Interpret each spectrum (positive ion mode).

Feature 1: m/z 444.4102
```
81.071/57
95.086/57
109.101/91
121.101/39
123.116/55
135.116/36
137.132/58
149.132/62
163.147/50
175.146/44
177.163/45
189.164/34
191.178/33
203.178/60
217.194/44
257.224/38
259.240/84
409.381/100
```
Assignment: Small ions: 81.071 C6H9+. Retention 15.8 min.

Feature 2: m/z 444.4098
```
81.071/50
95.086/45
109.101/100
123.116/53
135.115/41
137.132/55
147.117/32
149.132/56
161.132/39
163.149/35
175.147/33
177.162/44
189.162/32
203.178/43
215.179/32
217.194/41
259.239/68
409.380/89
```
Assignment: Small ions: 163.149 C12H19+, 147.117 C11H15+, 95.086 C7H11+, 81.071 C6H9+. Retention 15.8 min.

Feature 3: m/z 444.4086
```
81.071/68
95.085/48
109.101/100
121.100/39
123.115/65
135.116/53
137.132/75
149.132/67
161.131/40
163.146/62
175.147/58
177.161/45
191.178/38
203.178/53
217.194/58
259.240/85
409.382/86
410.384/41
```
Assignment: Small ions: 81.071 C6H9+. Retention 15.8 min.

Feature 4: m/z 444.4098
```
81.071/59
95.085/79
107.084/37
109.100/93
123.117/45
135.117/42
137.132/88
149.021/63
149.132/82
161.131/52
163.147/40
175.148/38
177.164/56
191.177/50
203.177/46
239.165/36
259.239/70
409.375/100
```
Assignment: Mass differences fit H2O + NH3 to 409.375. Small ions: 81.071 C6H9+. Retention 15.8 min.

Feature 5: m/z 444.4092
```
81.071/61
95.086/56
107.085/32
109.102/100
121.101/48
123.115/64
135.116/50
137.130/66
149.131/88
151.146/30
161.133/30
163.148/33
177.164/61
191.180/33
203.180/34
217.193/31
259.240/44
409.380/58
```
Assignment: Small ions: 109.102 C8H13+, 81.071 C6H9+. Retention 15.8 min.

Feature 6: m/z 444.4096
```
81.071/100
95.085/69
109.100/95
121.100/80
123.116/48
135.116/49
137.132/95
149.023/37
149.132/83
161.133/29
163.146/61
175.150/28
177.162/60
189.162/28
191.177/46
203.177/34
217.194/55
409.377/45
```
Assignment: Small ions: 81.071 C6H9+. Candidate ion formulas, none certain: C26H54NO4+ (score 0.31, explains 92%). Retention 15.8 min.

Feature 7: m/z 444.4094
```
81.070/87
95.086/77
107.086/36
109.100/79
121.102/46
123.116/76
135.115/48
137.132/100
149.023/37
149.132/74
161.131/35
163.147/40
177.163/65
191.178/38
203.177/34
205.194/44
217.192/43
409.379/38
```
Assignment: Small ions: 121.102 C9H13+, 81.070 C6H9+. Candidate ion formulas, none certain: C26H54NO4+ (score 0.32, explains 92%). Retention 15.9 min.

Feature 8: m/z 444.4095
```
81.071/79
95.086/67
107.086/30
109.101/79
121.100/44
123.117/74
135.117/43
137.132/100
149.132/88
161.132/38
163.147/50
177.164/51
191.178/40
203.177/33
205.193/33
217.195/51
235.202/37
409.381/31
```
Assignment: Small ions: 95.086 C7H11+, 81.071 C6H9+. Candidate ion formulas, none certain: C26H54NO4+ (score 0.12, explains 92%). Retention 15.9 min.

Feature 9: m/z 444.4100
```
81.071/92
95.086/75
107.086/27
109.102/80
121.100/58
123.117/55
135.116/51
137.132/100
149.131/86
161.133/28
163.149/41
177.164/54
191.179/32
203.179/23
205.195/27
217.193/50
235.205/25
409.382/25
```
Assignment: Tentative composition C26H54NO4+. Another ion of the same compound would help confirm this. Estimated probability 0.60. Retention 15.9 min.
Peak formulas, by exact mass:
  235.205: C16H27O+
  217.193: C16H25+
  205.195: C15H25+
  203.179: C15H23+
  191.179: C14H23+
  177.164: C13H21+
  163.149: C12H19+
  161.133: C12H17+
  149.131: C11H17+
  137.132: C10H17+
  135.116: C10H15+
  123.117: C9H15+
  121.100: C9H13+
  109.102: C8H13+
  107.086: C8H11+
  95.086: C7H11+
  81.071: C6H9+

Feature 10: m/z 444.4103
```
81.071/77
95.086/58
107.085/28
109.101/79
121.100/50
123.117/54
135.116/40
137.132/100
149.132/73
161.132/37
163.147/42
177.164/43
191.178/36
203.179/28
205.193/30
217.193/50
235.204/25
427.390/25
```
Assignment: Small ions: 95.086 C7H11+, 81.071 C6H9+. Retention 15.9 min.

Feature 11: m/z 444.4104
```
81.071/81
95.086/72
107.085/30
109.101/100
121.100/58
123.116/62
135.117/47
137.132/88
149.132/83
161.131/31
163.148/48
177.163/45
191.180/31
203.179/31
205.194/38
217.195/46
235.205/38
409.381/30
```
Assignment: Small ions: 95.086 C7H11+, 81.071 C6H9+. Retention 15.9 min.

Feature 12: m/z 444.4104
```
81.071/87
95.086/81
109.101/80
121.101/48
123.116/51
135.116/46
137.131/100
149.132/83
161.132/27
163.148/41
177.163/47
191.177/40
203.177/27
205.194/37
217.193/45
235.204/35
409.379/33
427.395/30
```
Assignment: Small ions: 95.086 C7H11+, 81.071 C6H9+. Retention 15.9 min.

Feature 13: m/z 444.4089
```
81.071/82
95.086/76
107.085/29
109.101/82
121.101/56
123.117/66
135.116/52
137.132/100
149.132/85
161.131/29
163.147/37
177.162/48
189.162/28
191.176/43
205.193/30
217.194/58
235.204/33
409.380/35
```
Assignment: Tentative composition C26H54NO4+. Another ion of the same compound would help confirm this. Estimated probability 0.76. Retention 15.9 min.
Peak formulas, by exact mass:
  235.204: C16H27O+
  217.194: C16H25+
  205.193: C15H25+
  189.162: C14H21+
  177.162: C13H21+
  163.147: C12H19+
  161.131: C12H17+
  149.132: C11H17+
  137.132: C10H17+
  135.116: C10H15+
  123.117: C9H15+
  121.101: C9H13+
  109.101: C8H13+
  107.085: C8H11+
  95.086: C7H11+
  81.071: C6H9+

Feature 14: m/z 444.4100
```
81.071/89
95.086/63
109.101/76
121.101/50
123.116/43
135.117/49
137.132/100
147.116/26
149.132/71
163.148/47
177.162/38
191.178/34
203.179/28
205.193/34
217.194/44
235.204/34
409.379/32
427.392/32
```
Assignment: Tentative composition C26H54NO4+. Another ion of the same compound would help confirm this. Estimated probability 0.75. Retention 15.9 min.
Peak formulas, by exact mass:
  235.204: C16H27O+
  217.194: C16H25+
  205.193: C15H25+
  203.179: C15H23+
  191.178: C14H23+
  177.162: C13H21+
  163.148: C12H19+
  149.132: C11H17+
  147.116: C11H15+
  137.132: C10H17+
  135.117: C10H15+
  123.116: C9H15+
  121.101: C9H13+
  109.101: C8H13+
  95.086: C7H11+
  81.071: C6H9+

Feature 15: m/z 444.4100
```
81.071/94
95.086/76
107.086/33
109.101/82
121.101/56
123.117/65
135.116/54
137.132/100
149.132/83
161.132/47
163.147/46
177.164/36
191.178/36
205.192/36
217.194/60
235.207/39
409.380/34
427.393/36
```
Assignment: Tentative composition C26H54NO4+. Another ion of the same compound would help confirm this. Estimated probability 0.70. Retention 15.9 min.
Peak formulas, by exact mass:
  235.207: C16H27O+
  217.194: C16H25+
  205.192: C15H25+
  191.178: C14H23+
  177.164: C13H21+
  163.147: C12H19+
  161.132: C12H17+
  149.132: C11H17+
  137.132: C10H17+
  135.116: C10H15+
  123.117: C9H15+
  121.101: C9H13+
  109.101: C8H13+
  107.086: C8H11+
  95.086: C7H11+
  81.071: C6H9+

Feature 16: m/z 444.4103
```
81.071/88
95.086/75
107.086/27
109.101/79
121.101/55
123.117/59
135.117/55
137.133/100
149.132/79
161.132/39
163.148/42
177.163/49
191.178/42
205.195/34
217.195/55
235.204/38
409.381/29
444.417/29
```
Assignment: Small ions: 95.086 C7H11+, 81.071 C6H9+. Retention 15.9 min.

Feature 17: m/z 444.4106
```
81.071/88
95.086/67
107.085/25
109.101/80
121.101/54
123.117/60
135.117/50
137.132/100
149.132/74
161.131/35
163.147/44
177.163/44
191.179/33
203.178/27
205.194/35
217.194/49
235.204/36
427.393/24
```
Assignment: Small ions: 95.086 C7H11+, 81.071 C6H9+. Retention 16.0 min.

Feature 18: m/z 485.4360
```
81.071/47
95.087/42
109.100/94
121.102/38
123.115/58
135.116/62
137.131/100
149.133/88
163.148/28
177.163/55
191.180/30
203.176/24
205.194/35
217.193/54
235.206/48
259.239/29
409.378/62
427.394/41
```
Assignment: Tentative composition C33H57O2+. Estimated probability 0.58. Retention 16.0 min.
Peak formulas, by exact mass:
  427.394: C30H51O+
  409.378: C30H49+
  259.239: C19H31+
  235.206: C16H27O+
  217.193: C16H25+
  205.194: C15H25+
  191.180: C14H23+
  177.163: C13H21+
  163.148: C12H19+
  149.133: C11H17+
  137.131: C10H17+
  135.116: C10H15+
  123.115: C9H15+
  121.102: C9H13+
  109.100: C8H13+
  95.087: C7H11+
  81.071: C6H9+

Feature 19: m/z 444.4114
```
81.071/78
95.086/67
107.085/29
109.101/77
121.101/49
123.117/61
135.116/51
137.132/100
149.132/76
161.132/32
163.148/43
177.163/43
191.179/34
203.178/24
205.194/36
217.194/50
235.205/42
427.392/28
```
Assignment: Small ions: 95.086 C7H11+, 81.071 C6H9+. Retention 16.0 min.

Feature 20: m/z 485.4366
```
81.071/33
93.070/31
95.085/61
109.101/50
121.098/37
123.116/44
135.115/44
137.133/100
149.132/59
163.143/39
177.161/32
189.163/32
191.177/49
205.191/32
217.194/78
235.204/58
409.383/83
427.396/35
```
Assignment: Tentative composition C33H57O2+. This scan alone may not settle the call. Estimated probability 0.79. Retention 16.0 min.
Peak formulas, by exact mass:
  427.396: C30H51O+
  409.383: C30H49+
  235.204: C16H27O+
  217.194: C16H25+
  189.163: C14H21+
  149.132: C11H17+
  137.133: C10H17+
  135.115: C10H15+
  123.116: C9H15+
  109.101: C8H13+
  95.085: C7H11+
  93.070: C7H9+
  81.071: C6H9+

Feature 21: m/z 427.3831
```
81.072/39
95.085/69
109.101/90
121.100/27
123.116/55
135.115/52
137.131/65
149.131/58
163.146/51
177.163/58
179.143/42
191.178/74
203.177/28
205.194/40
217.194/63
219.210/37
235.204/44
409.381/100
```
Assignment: Small ions: 81.072 C6H9+. Retention 16.0 min.

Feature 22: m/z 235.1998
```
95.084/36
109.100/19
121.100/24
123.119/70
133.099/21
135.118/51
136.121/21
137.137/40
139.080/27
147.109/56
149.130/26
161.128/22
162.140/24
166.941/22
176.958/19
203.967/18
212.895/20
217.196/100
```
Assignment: No annotation. Retention 16.0 min.

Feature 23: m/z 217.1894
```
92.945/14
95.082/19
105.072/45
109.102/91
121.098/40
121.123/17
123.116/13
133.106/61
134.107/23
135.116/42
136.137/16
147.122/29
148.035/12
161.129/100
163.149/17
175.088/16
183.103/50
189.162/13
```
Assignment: Unassigned. Retention 16.0 min.

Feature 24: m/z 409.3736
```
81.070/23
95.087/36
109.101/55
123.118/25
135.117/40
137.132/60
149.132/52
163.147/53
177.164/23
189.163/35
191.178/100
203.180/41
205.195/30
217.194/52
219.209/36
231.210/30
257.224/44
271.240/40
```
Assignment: Small ions: 123.118 C9H15+, 95.087 C7H11+, 81.070 C6H9+. Retention 16.0 min.

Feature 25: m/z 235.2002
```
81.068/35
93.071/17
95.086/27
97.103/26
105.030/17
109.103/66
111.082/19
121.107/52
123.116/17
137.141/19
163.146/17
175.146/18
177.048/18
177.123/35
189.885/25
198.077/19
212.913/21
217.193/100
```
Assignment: Unknown. Retention 16.0 min.

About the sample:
Source given for the study: eudicotyledons
Mass spectrometer: Maxis II q-TOF
Preparation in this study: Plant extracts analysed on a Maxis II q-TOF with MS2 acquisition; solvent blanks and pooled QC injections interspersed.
Material: stem
Study: Various plant parts
